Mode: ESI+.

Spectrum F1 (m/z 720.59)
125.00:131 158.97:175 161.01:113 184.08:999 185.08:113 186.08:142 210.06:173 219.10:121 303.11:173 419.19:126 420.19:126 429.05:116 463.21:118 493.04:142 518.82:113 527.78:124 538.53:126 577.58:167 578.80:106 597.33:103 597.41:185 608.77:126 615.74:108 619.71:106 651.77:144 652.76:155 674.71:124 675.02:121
Best ion formula, uncertain: C40H83NO7P+. tR 6.5 min.

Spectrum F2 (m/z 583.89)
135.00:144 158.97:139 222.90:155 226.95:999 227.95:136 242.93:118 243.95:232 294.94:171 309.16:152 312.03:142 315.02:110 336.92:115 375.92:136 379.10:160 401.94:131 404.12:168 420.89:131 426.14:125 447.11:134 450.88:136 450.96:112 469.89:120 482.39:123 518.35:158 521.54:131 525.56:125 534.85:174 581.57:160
Reads as inorganic or metal-containing ion. (p = 0.65). tR 11.5 min.

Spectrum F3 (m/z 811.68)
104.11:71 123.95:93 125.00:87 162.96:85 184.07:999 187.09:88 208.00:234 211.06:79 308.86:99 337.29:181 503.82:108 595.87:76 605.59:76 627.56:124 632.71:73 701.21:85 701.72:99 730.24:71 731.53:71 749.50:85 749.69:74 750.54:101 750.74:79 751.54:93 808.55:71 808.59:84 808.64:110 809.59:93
A weak lead: SM 42:3;O2, C47H91N2O6P, [M+H]+. (p = 0.57). tR 7.5 min.

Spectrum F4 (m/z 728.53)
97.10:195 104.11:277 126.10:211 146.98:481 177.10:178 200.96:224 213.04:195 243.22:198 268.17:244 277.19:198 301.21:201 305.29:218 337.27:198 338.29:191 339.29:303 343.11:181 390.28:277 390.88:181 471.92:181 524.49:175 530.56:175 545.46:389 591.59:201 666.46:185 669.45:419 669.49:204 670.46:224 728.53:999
Best ion formula, uncertain: C38H76NNaO8P+. Another ion of the same compound would help confirm this. tR 8.1 min.

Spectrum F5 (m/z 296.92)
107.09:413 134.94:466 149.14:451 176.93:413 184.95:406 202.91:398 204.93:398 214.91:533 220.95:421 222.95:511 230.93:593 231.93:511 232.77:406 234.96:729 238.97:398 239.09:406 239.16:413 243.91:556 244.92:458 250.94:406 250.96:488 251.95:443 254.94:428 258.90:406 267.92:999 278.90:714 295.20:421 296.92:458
Reads as inorganic or metal-containing ion. (p = 0.65). tR 4.8 min.

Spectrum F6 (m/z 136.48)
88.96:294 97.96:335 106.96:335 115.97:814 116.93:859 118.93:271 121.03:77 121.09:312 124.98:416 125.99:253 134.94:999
Reads as inorganic or metal-containing ion. (p = 0.80). tR 4.5 min.

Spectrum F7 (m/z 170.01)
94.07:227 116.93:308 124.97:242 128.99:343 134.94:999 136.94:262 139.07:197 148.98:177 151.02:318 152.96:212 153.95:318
Reads as inorganic or metal-containing ion. (p = 0.65). tR 5.1 min.

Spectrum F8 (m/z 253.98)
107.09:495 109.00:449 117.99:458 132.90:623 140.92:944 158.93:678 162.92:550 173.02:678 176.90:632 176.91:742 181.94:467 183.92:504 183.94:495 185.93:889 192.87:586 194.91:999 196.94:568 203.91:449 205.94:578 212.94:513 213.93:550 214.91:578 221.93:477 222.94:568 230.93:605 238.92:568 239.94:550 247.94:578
Reads as inorganic or metal-containing ion. (p = 0.65). tR 13.5 min.

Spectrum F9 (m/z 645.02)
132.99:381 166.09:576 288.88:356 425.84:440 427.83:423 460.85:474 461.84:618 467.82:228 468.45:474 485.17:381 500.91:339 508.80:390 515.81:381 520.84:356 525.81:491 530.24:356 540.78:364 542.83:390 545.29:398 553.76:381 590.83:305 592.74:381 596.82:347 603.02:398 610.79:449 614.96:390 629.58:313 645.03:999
Reads as inorganic or metal-containing ion. (p = 0.65). tR 4.8 min.

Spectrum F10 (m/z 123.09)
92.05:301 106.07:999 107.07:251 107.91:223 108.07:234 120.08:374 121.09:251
Best ion formula, uncertain: C7H11N2+. A better scan would help confirm this. tR 9.8 min.

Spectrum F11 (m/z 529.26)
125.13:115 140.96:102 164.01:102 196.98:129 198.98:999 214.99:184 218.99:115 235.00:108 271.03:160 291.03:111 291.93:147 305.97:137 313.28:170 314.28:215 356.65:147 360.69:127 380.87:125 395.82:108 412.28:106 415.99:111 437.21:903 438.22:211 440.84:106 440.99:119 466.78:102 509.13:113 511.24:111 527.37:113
Best ion formula, uncertain: C24H43NaO9P+. Another ion of the same compound would help confirm this. tR 6.4 min.

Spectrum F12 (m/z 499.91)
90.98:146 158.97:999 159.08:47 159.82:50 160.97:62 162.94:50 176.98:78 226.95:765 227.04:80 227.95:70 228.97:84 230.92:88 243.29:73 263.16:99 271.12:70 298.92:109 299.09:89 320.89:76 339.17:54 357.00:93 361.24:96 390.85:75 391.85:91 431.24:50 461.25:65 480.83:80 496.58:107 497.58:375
Reads as inorganic or metal-containing ion. (p = 0.65). tR 10.9 min.

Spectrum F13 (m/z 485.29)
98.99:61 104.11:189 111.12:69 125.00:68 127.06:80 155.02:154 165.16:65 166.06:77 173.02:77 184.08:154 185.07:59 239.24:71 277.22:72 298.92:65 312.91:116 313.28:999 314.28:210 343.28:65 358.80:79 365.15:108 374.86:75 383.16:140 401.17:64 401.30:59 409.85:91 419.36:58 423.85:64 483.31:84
Probably LPG 16:0, C22H45O9P, as [M+H]+. (p = 0.74). tR 6.4 min.

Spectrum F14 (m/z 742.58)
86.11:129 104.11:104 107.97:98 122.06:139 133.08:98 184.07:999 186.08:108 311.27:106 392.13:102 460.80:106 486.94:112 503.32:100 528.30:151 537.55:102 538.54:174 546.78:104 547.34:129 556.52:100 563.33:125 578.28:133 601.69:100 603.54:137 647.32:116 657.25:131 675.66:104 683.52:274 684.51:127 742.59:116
Best ion formula, uncertain: C42H81NO7P+. A better scan would help confirm this. tR 7.4 min.

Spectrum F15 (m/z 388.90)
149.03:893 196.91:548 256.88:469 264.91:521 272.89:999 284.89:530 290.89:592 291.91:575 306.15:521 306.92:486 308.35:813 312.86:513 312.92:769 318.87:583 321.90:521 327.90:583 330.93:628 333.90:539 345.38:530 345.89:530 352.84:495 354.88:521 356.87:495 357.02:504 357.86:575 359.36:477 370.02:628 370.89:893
Reads as inorganic or metal-containing ion. (p = 0.65). tR 13.7 min.

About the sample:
Organism or sample type: Homo sapiens
Acquired on: maXis
Method: Bruker maXis qTOF, positive mode, LC-MS/MS
Extract: ethyl acetate then methanol
Clinical group: cystic fibrosis
Material: sputum
Study: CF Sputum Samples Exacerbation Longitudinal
